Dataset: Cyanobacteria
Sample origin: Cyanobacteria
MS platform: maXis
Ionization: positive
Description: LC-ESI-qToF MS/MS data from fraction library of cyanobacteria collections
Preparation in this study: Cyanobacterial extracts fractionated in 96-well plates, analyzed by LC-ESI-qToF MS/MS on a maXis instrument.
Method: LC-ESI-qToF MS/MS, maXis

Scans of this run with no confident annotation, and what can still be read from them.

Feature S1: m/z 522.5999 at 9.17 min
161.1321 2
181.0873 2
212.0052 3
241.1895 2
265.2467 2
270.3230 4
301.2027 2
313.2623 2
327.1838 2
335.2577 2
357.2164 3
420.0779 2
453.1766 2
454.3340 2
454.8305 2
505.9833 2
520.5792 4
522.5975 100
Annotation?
Ion formula probably C36H76N+. This scan alone may not settle the call.

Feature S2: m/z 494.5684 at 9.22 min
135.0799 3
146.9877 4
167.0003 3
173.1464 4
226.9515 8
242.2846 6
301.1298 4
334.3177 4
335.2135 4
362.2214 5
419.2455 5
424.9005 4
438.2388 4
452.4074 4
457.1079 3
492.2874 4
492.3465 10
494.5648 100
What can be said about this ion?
Ion formula probably C34H72N+. This scan alone may not settle the call.

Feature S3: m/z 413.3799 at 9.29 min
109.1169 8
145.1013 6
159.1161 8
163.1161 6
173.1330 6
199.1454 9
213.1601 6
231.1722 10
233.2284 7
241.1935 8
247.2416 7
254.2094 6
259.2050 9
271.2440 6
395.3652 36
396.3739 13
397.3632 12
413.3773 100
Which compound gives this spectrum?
Ion formula probably C29H49O+.

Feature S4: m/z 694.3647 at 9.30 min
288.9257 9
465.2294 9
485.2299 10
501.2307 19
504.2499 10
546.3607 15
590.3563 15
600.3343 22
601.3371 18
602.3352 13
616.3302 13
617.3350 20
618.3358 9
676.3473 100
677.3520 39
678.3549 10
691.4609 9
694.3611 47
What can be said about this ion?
C40H48N5O6+; most likely C40H47N5O6 as [M+H]+. No structure assigned. This scan alone may not settle the call. Confidence 0.74.
Peak formulas, by exact mass: 694.3611: C40H48N5O6+ precursor; 676.3473: C40H46N5O5+; 616.3302: C38H42N5O3+; 601.3371: C35H45N4O5+

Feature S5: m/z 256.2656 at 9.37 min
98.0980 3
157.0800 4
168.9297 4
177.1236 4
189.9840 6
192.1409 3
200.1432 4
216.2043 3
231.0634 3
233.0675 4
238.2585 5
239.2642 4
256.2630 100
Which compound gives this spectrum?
Ion formula probably C16H34NO+. This scan alone may not settle the call.

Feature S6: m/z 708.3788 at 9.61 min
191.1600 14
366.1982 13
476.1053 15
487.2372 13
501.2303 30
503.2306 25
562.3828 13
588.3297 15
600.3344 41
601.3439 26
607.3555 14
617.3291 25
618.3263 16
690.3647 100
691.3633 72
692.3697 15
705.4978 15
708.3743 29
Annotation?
Ion formula probably C41H50N5O6+. This scan alone may not settle the call. Confidence 0.76.
Peak formulas, by exact mass: 708.3743: C41H50N5O6+ precursor; 690.3647: C41H48N5O5+; 617.3291: C35H45N4O6+; 562.3828: C38H48N3O+

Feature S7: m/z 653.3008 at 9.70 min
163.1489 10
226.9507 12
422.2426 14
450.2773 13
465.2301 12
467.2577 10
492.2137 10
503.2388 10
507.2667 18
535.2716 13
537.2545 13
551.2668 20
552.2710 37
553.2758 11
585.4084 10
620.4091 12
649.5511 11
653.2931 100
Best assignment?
C37H41N4O7+; most likely C37H40N4O7 as [M+H]+. No structure assigned. This scan alone may not settle the call. Confidence 0.76.
Peak formulas, by exact mass: 653.2931: C37H41N4O7+ precursor; 551.2668: C33H35N4O4+; 507.2667: C33H35N2O3+; 163.1489: C12H19+

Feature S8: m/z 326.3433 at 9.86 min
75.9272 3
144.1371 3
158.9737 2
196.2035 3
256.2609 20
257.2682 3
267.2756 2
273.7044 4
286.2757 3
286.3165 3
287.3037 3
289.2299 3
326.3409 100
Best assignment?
[M+H]+ of C21H43NO; probably amylamine-C16:0, CCCCCCCCCCCCCCCC(=O)NCCCCC or a near isomer. Confidence 0.75.
Possible structures for C21H43NO [M+H]+ (probability): amylamine-C16:0, CCCCCCCCCCCCCCCC(=O)NCCCCC 0.16; something else 0.84
Peak formulas, by exact mass: 326.3409: C21H44NO+ precursor; 256.2609: C16H34NO+; 196.2035: C13H26N+; 144.1371: C8H18NO+

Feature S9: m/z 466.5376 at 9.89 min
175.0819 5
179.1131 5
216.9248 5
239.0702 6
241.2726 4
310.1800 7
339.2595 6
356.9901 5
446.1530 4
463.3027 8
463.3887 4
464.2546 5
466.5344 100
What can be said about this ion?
Ion formula probably C32H68N+. This scan alone may not settle the call.

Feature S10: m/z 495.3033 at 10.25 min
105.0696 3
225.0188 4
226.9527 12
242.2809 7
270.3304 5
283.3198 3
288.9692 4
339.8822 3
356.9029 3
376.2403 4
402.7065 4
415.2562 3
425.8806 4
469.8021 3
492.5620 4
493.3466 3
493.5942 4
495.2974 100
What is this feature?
The ion is C29H45NaO3P+. This ion alone may not settle the call.

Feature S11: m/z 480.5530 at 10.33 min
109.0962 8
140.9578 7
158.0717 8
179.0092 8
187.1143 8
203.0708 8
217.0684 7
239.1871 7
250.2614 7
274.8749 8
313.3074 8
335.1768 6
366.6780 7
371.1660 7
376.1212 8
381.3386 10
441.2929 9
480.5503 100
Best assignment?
Ion formula probably C33H70N+. This scan alone may not settle the call.

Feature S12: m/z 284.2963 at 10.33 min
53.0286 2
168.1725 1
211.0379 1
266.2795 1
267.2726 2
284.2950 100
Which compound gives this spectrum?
Ion formula probably C18H38NO+.

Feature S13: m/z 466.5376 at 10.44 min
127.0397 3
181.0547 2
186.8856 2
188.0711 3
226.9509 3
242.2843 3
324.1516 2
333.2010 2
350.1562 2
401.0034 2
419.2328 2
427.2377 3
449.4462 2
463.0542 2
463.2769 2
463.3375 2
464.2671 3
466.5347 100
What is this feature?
Ion formula probably C32H68N+. This scan alone may not settle the call.

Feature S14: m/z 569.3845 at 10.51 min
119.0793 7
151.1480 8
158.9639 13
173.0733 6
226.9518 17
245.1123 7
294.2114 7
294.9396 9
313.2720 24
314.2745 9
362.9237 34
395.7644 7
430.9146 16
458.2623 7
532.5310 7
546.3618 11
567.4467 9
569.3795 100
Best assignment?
The ion is C33H54NaO6+. This ion alone may not settle the call.

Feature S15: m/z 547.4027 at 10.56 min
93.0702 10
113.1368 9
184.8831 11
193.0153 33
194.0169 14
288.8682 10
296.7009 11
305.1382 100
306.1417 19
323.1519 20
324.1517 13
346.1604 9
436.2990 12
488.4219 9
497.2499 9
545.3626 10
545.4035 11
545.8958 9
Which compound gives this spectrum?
C33H55O6+; most likely C33H54O6 as [M+H]+. No structure assigned. Likely class: Benzene and substituted derivatives. Confidence 0.74.
Possible structures for C33H54O6 [M+H]+ (probability): Tris(2-ethylhexyl)trimellitate, CCCCC(CC)COC(=O)c1ccc(C(=O)OCC(CC)CCCC)c(C(=O)OCC(CC)CCCC)c1 0.20; tris(2-methylheptyl) benzene-1,2,4-tricarboxylate, CCCCCC(C)COC(=O)c1ccc(C(=O)OCC(C)CCCCC)c(C(=O)OCC(C)CCCCC)c1 0.18; trioctyl benzene-1,2,4-tricarboxylate, CCCCCCCCOC(=O)c1ccc(C(=O)OCCCCCCCC)c(C(=O)OCCCCCCCC)c1 0.17; CCCCCC(C)COC(=O)c1ccc(C(=O)OCCC(C)CCCC)c(C(=O)OCCCCC(C)CC)c1 0.06; something else 0.39
Peak formulas, by exact mass: 323.1519: C17H23O6+; 305.1382: C17H21O5+; 193.0153: C9H5O5+; 93.0702: C7H9+
